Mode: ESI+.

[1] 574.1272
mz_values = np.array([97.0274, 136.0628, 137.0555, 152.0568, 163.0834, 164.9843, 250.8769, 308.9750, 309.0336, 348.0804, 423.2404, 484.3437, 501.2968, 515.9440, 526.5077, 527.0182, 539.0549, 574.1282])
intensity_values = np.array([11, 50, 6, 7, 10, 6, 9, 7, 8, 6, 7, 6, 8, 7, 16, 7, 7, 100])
assignment = ["C3H3N3O+•", "", "C3H9N2O4+", "C5H6N5O+", "C4H11N4O3+", "", "", "", "", "", "", "", "", "", "", "", "", "C19H25N7O12P+ precursor"]
Assignment: Tentative composition C19H25N7O12P+. This scan alone may not settle the call. Confidence 0.65. Retention time: 1.2 min.
Chance of each structure for C19H24N7O12P [M+H]+: Nc1ncnc2c1ncn2C1OC(CO)C(OP(=O)(O)OCC2OC(n3ccc(=O)[nH]c3=O)C(O)C2O)C1O: 0.13; Uridylyladenosine, Nc1ncnc2c1ncn2C1OC(COP(=O)(O)OC2C(CO)OC(n3ccc(=O)[nH]c3=O)C2O)C(O)C1O: 0.11; Nc1ncnc2c1ncn2C1OC(COP(=O)(O)OC2C(O)C(CO)OC2n2ccc(O)nc2=O)C(O)C1O: 0.07; Nc1ncnc2c1ncn2C1OC(CO)C(O)C1OP(=O)(O)OCC1OC(n2ccc(=O)[nH]c2=O)C(O)C1O: 0.04; none of these: 0.65

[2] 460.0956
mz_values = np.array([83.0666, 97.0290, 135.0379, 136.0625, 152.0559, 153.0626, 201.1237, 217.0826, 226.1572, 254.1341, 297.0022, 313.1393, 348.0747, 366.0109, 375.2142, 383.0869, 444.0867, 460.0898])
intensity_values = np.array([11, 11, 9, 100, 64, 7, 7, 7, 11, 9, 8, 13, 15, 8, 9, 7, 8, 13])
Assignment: By mass alone: 97.0290 C5H5O2+. Formula: undetermined. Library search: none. Retention time: 1.5 min.

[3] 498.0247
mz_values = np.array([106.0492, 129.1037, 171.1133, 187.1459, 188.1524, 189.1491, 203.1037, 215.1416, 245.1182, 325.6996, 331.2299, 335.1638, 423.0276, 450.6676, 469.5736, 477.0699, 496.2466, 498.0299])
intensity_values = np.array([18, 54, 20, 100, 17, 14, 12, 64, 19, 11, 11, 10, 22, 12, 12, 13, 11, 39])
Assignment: By mass alone: 171.1133 C8H15N2O2+. Formula: undetermined. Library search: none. Retention time: 1.9 min.

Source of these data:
Species: Mus musculus
MS platform: maXis
Sample metadata: treatment: control with PIC; material: fetal intestine
Dataset: CalTech murine model autism study
